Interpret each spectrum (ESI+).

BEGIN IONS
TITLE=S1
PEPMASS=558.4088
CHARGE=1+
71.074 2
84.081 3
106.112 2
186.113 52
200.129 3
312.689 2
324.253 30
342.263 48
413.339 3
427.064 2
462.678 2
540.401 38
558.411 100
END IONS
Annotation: Likely formula C29H55N3O7 ([M+H]+, ion C29H56N3O7+). It comes off at 4.0 min.

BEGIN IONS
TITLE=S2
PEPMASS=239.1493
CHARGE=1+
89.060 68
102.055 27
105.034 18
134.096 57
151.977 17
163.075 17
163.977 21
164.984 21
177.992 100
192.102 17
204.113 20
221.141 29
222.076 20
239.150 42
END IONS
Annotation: Ion formula probably C11H19N4O2+. The call may need more than this one scan. It comes off at 2.7 min.

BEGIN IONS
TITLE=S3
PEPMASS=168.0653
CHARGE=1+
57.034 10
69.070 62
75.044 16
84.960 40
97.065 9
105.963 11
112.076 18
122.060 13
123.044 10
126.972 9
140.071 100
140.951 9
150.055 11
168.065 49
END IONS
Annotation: Ion formula probably C8H10NO3+. It comes off at 2.6 min.

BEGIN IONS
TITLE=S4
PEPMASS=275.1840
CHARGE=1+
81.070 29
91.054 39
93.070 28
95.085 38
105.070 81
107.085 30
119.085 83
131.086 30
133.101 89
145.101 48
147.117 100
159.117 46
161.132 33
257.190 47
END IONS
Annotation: Likely formula C14H26O5 ([M+H]+, ion C14H27O5+). It comes off at 4.4 min.

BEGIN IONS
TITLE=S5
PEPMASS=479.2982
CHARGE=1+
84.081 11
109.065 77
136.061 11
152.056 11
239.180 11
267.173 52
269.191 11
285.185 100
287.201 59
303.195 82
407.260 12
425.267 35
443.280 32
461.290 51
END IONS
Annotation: Neutral losses: H2O to 461.290, 2 H2O to 443.280, 3 H2O to 425.267. By mass alone: 136.061 C5H6N5+, 109.065 C7H9O+, 84.081 C5H10N+. It comes off at 3.7 min.

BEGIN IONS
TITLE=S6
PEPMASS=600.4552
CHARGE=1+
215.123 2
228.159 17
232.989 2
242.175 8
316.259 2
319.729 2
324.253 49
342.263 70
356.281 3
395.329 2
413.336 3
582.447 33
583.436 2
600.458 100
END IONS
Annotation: Tentative formulas, best first: C32H62N3O7+, score 0.89. If right, neutral C32H61N3O7, [M+H]+. Neutral losses: H2O to 582.447. It comes off at 4.3 min.

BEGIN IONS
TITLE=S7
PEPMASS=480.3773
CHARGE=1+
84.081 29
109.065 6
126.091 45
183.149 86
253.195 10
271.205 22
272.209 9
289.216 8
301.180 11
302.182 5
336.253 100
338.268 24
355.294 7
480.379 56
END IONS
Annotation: Ion formula probably C27H50N3O4+. Another ion of the same compound would help confirm this. It comes off at 4.5 min.

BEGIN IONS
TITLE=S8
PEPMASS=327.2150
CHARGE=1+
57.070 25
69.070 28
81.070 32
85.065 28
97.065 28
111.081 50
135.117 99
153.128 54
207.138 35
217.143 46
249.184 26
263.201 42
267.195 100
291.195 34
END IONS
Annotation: Neutral losses: 2 H2O to 291.195, C2H4O2 to 267.195, CH2O2 + H2O to 263.201. By mass alone: 135.117 C10H15+, 111.081 C7H11O+, 81.070 C6H9+. It comes off at 5.4 min.

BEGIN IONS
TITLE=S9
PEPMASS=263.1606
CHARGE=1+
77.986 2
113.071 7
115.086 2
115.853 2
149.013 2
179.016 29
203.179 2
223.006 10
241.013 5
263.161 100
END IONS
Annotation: By mass alone: 115.086 C5H11N2O+, 113.071 C5H9N2O+. It comes off at 6.1 min.

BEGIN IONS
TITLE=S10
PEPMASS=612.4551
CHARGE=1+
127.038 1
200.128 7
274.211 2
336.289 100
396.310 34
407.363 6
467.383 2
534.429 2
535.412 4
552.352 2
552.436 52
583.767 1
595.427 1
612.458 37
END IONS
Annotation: Tentative formulas, best first: C33H62N3O7+, score 0.35. Neutral losses: C2H4O2 to 552.436. It comes off at 5.2 min.

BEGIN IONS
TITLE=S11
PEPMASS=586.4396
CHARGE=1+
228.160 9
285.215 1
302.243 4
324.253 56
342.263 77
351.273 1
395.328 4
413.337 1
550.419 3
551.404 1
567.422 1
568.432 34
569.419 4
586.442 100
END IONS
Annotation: Tentative formulas, best first: C31H60N3O7+, score 0.88. If right, neutral C31H59N3O7, [M+H]+. Neutral losses: H2O to 568.432. It comes off at 4.2 min.

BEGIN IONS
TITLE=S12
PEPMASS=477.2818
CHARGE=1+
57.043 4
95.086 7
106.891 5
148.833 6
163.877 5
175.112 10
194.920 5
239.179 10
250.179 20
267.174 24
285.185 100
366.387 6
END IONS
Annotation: Likely formula C27H40O7 ([M+H]+, ion C27H41O7+). A better scan would help confirm this. It comes off at 6.4 min.

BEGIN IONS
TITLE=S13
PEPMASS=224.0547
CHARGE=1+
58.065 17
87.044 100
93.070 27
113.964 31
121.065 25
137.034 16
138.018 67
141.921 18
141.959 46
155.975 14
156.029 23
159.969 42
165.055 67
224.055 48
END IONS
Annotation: Ion formula probably C10H10NO5+. Another ion of the same compound would help confirm this. It comes off at 2.8 min.

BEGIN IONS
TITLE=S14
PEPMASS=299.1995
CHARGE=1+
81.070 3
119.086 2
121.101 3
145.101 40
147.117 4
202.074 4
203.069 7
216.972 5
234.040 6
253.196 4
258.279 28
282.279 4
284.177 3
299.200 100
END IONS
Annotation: Ion formula C20H27O2+; adduct and structure open. It comes off at 6.0 min.

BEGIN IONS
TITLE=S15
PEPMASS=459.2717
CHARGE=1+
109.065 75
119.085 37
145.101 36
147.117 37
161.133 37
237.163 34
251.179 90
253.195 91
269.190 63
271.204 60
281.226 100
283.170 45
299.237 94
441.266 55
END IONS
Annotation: By mass alone: 147.117 C11H15+, 119.085 C9H11+, 109.065 C7H9O+. It comes off at 4.5 min.

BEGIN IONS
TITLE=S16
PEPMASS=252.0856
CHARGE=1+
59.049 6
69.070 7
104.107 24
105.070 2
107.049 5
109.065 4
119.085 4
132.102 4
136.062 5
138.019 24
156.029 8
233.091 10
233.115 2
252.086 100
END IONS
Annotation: Ion formula probably C12H14NO5+. Another ion of the same compound would help confirm this. It comes off at 3.8 min.

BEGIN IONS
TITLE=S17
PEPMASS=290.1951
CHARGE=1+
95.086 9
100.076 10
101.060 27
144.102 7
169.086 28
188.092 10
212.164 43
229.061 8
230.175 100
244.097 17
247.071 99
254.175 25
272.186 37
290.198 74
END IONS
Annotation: Ion formula probably C14H28NO5+. Another ion of the same compound would help confirm this. It comes off at 3.3 min.

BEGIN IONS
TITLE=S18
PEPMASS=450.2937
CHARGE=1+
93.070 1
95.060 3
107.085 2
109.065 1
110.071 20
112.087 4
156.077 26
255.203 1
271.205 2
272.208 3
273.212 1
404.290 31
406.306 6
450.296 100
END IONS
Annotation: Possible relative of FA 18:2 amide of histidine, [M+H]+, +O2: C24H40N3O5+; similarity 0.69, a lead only. Tentative formulas, best first: C24H40N3O5+, score 0.89. If right, neutral C24H39N3O5, [M+H]+. Neutral losses: CO2 to 406.306, CH2O2 to 404.290. By mass alone: 156.077 C6H10N3O2+, 112.087 C5H10N3+, 110.071 C5H8N3+. It comes off at 4.1 min.

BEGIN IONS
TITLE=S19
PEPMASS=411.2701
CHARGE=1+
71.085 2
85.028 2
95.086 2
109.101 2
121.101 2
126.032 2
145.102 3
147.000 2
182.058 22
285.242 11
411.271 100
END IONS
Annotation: Tentative formulas, best first: C21H40NaO6+, score 0.26. By mass alone: 145.102 C11H13+, 109.101 C8H13+, 85.028 C4H5O2+. It comes off at 6.1 min.

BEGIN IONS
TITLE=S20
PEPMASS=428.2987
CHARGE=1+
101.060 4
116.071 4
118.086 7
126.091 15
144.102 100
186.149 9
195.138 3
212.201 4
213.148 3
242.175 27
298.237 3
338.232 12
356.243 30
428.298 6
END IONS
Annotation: Ion formula probably C23H42NO6+. It comes off at 4.3 min.

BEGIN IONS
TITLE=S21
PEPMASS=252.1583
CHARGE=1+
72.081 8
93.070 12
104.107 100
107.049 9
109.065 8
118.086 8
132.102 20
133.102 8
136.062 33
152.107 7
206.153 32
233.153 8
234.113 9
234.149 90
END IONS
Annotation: Neutral losses: H2O to 234.149, CH2O2 to 206.153. By mass alone: 136.062 C5H6N5+, 132.102 C6H14NO2+, 104.107 C5H14NO+. It comes off at 3.6 min.

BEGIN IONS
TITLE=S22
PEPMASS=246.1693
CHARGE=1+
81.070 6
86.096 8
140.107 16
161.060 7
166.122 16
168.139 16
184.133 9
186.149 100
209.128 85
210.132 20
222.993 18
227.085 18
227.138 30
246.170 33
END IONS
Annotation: Ion formula C12H24NO4+; adduct and structure open. It comes off at 3.2 min.

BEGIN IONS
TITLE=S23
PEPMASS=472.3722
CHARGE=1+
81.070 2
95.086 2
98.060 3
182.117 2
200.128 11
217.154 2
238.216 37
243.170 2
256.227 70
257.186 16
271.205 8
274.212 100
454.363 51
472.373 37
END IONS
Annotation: Ion formula probably C25H50N3O5+. A better scan would help confirm this. It comes off at 4.5 min.

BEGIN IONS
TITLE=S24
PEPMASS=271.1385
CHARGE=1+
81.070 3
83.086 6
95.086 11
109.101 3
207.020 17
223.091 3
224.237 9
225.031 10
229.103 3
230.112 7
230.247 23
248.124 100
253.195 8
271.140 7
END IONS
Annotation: No annotation. It comes off at 5.8 min.

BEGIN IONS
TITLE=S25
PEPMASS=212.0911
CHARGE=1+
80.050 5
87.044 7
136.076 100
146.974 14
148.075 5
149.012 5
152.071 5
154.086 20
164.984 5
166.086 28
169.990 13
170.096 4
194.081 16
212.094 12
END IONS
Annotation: Tentatively 4-[2-(2-hydroxyacetyl)pyrrol-1-yl]butanoic acid, O=C(O)CCCn1cccc1C(=O)CO (C10H13NO4, [M+H]+). It comes off at 3.3 min.
Candidates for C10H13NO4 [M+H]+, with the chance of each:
  4-[2-(2-hydroxyacetyl)pyrrol-1-yl]butanoic acid, O=C(O)CCCn1cccc1C(=O)CO: 0.50
  4-[2-formyl-5-(hydroxymethyl)pyrrol-1-yl]butanoic acid, O=Cc1ccc(CO)n1CCCC(=O)O: 0.05
  other: 0.45

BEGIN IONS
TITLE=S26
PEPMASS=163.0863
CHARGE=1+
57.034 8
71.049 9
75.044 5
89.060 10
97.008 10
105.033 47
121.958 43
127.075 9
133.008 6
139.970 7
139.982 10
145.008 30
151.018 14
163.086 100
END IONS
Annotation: Ion formula probably C9H11N2O+. Possibly formed in the source. It comes off at 2.1 min.

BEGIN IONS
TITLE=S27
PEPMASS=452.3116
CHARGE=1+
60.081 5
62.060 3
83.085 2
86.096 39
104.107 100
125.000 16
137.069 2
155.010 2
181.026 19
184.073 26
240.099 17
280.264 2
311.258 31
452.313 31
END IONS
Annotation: Likely formula C22H46NO6P ([M+H]+, ion C22H47NO6P+). Likely class: Glycerophospholipids. It comes off at 6.5 min.

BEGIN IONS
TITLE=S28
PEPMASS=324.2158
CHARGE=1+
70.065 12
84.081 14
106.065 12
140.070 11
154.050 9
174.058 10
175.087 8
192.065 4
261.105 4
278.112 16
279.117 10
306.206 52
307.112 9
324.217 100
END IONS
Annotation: Likely formula C18H29NO4 ([M+H]+, ion C18H30NO4+). It comes off at 2.8 min.

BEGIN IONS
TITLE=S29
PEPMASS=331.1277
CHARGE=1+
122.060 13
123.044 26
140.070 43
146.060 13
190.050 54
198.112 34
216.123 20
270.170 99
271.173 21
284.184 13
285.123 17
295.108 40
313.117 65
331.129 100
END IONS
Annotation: Ion formula probably C17H19N2O5+. It comes off at 3.1 min.

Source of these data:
Source: Equus quagga boehmi
Acquired on: Q Exactive
Material: feces
Method: LC-MS/MS, Q Exactive, DDA
Extract: 50% methanol
Title: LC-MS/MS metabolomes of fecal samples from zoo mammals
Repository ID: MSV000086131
